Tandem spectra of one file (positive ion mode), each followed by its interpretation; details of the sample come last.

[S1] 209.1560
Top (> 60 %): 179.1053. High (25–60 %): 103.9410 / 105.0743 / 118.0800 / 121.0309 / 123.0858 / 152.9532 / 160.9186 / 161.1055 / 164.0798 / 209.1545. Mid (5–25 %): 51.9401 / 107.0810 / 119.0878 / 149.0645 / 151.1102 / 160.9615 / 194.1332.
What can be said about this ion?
Best ion formula, uncertain: C13H21O2+. A better scan would help confirm this. Much of the strong signal is not assigned to this ion. Elutes at 345 s.

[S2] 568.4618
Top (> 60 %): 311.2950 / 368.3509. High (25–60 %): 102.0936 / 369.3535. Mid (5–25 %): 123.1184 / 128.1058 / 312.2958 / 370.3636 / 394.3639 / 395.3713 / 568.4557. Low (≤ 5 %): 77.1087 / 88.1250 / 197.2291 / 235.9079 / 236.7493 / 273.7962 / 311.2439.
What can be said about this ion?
Likely formula C33H61NO6 ([M+H]+, ion C33H62NO6+). Elutes at 389 s.
Ranked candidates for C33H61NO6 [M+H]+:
CCCCCCCCCCCCCCCCCC(=O)OCCN1C(C)(C)CC(OC(=O)CCC(=O)O)CC1(C)C (in silico) (0.22)
something else (0.78)
Peaks:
m/z 568.4557 precursor
m/z 394.3639 C25H48NO2+
m/z 370.3636 C23H48NO2+
m/z 368.3509 C23H46NO2+
m/z 311.2950 C20H39O2+
m/z 128.1058 C7H14NO+

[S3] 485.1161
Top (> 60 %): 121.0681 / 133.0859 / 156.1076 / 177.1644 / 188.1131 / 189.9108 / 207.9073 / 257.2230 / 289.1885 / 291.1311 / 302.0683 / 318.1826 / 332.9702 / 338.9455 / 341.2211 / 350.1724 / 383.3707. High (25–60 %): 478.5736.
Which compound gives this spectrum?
Best ion formula, uncertain: C23H21F3N2NaO3S+. This ion alone may not settle the call. Much of the strong signal is not assigned to this ion. Elutes at 402 s.

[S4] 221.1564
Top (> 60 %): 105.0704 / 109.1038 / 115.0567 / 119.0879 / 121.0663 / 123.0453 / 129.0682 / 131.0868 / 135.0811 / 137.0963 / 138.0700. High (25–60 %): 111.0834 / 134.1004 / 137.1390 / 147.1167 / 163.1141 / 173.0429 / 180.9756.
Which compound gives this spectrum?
Best ion formula, uncertain: C14H21O2+. A better scan would help confirm this. Much of the strong signal is not assigned to this ion. Elutes at 380 s.

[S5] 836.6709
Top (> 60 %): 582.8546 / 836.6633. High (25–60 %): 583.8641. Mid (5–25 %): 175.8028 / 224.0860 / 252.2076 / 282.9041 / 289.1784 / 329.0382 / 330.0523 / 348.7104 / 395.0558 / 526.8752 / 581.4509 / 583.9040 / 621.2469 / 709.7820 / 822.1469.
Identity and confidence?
Best ion formula, uncertain: C49H90NO9+. A better scan would help confirm this. Much of the strong signal is not assigned to this ion. Elutes at 340 s.

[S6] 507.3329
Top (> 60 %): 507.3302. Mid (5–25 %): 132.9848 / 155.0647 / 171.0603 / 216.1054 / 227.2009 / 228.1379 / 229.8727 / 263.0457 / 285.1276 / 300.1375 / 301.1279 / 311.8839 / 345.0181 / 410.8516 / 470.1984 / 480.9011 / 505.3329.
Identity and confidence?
Best ion formula, uncertain: C29H47O7+. A better scan would help confirm this. Elutes at 372 s.

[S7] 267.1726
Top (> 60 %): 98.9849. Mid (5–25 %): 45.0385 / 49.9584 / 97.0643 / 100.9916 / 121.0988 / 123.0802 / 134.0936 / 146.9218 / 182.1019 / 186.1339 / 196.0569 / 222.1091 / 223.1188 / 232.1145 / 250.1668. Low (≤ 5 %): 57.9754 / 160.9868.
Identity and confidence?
Likely formula C12H27O4P ([M+H]+, ion C12H28O4P+). A better scan would help confirm this. Elutes at 339 s.
Peaks:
m/z 123.0802 C8H11O+
m/z 98.9849 H4O4P+
m/z 97.0643 C6H9O+

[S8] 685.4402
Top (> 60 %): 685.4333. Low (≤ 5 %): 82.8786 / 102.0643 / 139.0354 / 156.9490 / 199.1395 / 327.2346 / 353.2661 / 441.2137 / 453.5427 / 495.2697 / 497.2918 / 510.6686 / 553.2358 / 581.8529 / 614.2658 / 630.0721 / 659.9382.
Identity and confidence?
Best ion formula, uncertain: C42H63NaO4P+. This ion alone may not settle the call. Elutes at 409 s.

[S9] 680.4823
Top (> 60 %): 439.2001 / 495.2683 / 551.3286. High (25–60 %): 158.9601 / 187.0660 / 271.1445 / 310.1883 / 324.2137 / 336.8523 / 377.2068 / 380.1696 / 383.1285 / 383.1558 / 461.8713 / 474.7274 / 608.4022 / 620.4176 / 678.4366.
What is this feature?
The ion is C42H67NO4P+. This ion alone may not settle the call. Elutes at 396 s.

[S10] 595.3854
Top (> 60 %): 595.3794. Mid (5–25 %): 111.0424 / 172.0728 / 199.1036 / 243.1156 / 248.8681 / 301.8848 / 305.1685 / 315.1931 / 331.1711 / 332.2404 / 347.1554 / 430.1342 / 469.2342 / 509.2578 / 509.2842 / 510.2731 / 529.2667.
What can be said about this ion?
Best ion formula, uncertain: C33H55O9+. A better scan would help confirm this. Elutes at 370 s.

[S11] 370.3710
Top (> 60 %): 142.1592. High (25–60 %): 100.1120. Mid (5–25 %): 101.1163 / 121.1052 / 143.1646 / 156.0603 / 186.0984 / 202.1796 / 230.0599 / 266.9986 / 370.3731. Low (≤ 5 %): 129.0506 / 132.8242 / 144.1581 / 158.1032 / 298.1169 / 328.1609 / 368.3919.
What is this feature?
Best ion formula, uncertain: C23H48NO2+. A better scan would help confirm this. Elutes at 358 s.
Peaks:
m/z 202.1796 C11H24NO2+
m/z 142.1592 C9H20N+
m/z 100.1120 C6H14N+

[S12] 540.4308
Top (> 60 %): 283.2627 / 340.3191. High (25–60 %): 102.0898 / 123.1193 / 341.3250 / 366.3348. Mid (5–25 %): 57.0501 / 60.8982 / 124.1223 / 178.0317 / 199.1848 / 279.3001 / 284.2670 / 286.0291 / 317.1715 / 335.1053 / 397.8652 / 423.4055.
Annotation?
Best ion formula, uncertain: C31H58NO6+. A better scan would help confirm this. Elutes at 365 s.

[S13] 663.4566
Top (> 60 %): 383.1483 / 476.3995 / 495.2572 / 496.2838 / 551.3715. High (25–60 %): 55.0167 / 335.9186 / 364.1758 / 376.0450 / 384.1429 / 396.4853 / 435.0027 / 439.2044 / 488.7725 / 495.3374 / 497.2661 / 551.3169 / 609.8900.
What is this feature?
Best ion formula, uncertain: C42H64O4P+. A better scan would help confirm this. Much of the strong signal is not assigned to this ion. Elutes at 336 s.

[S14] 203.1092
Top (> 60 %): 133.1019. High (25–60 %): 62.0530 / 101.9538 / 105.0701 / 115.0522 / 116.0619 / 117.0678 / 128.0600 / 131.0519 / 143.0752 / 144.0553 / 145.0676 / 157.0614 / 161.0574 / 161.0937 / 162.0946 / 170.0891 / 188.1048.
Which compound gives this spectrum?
The ion is C13H15O2+. A better scan would help confirm this. Elutes at 360 s.

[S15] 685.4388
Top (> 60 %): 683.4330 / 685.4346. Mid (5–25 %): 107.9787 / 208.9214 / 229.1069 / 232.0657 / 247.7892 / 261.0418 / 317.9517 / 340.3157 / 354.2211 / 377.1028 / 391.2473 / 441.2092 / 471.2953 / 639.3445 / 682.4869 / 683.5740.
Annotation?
Best ion formula, uncertain: C42H63NaO4P+. This ion alone may not settle the call. Elutes at 370 s.

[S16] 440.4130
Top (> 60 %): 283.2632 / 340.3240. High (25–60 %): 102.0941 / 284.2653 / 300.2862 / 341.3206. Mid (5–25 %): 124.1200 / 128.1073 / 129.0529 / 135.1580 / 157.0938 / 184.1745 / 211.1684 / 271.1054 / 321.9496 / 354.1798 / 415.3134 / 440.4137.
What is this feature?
Likely formula C27H53NO3 ([M+H]+, ion C27H54NO3+). A better scan would help confirm this. Elutes at 360 s.
Ranked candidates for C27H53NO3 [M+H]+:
CCCCCCCCCCCCCCCC(=O)OCCN1C(C)(C)CC(O)CC1(C)C (in silico) (0.18)
something else (0.82)
Peaks:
m/z 440.4137 precursor
m/z 341.3206 C25H41+ (loss of C2H13NO3)
m/z 340.3240 C21H42NO2+
m/z 300.2862 C18H38NO2+
m/z 283.2632 C18H35O2+
m/z 211.1684 C13H23O2+
m/z 129.0529 C6H9O3+
m/z 128.1073 C7H14NO+

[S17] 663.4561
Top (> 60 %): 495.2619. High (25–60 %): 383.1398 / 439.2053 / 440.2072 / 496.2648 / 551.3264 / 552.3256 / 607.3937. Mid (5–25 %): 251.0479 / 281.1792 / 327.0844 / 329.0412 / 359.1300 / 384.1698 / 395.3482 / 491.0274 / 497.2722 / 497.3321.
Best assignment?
[M+H]+ of C42H63O4P; a weak lead is Tris(2,4-di-tert-butylphenyl)phosphate, CC(C)(C)c1ccc(OP(=O)(Oc2ccc(C(C)(C)C)cc2C(C)(C)C)Oc2ccc(C(C)(C)C)cc2C(C)(C)C)c(C(C)(C)C)c1 or something close to it. Elutes at 363 s.

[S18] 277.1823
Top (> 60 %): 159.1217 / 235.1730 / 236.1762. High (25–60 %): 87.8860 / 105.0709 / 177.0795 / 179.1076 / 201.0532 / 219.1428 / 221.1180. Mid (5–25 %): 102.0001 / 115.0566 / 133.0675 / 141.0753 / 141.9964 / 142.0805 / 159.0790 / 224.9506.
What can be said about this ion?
Best ion formula, uncertain: C17H25O3+. A better scan would help confirm this. Much of the strong signal is not assigned to this ion. Elutes at 358 s.

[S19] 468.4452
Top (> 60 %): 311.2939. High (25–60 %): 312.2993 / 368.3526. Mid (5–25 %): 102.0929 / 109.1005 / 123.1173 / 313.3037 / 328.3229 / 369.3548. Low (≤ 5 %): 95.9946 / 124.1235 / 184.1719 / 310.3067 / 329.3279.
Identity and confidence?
[M+H]+ of C29H57NO3; a weak lead is CCCCCCCCCCCCCCCCCC(=O)OCCN1C(C)(C)CC(O)CC1(C)C or something close to it. Elutes at 384 s.
Ranked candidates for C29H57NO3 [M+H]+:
CCCCCCCCCCCCCCCCCC(=O)OCCN1C(C)(C)CC(O)CC1(C)C (0.65)
something else (0.35)
Peaks:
m/z 368.3526 C23H46NO2+
m/z 328.3229 C20H42NO2+
m/z 311.2939 C20H39O2+
m/z 123.1173 C9H15+
m/z 109.1005 C8H13+
m/z 102.0929 C5H12NO+

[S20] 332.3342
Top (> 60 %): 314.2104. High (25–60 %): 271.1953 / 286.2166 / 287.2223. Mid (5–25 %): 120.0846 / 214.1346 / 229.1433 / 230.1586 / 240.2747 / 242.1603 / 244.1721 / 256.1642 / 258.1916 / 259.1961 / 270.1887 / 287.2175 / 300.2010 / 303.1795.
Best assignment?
Best ion formula, uncertain: C23H42N+. A better scan would help confirm this. Much of the strong signal is not assigned to this ion. Elutes at 356 s.

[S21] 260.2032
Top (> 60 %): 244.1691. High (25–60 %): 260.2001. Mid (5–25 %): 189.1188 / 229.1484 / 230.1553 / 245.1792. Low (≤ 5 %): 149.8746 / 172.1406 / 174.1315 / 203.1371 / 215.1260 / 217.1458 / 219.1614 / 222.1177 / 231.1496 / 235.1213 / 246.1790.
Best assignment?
Likely formula C17H25NO ([M+H]+, ion C17H26NO+). Elutes at 404 s.
Peaks:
m/z 260.2001 precursor
m/z 244.1691 C16H22NO+ (loss of CH4)
m/z 230.1553 C15H20NO+ (loss of C2H6)

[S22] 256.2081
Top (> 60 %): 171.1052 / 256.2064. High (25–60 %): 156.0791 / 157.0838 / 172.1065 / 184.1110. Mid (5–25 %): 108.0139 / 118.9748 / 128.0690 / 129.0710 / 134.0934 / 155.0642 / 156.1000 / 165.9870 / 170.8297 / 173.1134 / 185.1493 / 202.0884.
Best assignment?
Best ion formula, uncertain: C18H26N+. A better scan would help confirm this. Much of the strong signal is not assigned to this ion. Elutes at 332 s.

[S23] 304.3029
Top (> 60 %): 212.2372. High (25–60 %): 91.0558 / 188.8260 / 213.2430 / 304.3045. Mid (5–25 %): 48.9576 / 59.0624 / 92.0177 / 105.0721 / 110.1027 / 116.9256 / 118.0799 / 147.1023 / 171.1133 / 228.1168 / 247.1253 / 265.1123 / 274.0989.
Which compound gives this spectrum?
[M]+ of C21H38N; a weak lead is Benzododecinium, CCCCCCCCCCCC[N+](C)(C)Cc1ccccc1 or something close to it. Much of the strong signal is not assigned to this ion. Elutes at 325 s.

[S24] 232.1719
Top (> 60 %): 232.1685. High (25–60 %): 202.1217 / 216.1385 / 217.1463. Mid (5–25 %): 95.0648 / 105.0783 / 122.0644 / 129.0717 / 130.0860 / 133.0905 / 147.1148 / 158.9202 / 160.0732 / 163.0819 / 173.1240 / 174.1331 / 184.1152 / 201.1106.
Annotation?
Best ion formula, uncertain: C15H22NO+. Elutes at 379 s.

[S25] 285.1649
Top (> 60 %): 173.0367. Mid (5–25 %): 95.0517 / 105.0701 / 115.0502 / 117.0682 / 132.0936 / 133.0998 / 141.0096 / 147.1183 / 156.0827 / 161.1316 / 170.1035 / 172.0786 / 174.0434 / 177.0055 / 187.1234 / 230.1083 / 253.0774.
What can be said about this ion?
Likely formula C15H25O3P ([M+H]+, ion C15H26O3P+). A better scan would help confirm this. Elutes at 352 s.
Peaks:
m/z 173.0367 C7H10O3P+
m/z 161.1316 C12H17+
m/z 147.1183 C11H15+
m/z 133.0998 C10H13+
m/z 117.0682 C9H9+
m/z 105.0701 C8H9+

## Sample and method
Acquired on: maXis
Study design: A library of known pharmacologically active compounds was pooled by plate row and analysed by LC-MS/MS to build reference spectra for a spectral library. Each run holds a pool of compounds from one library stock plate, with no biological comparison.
Extract: methanol
Run type: standard
Dose: 10 µM
Data set: NIH Pharmacologically Active Library
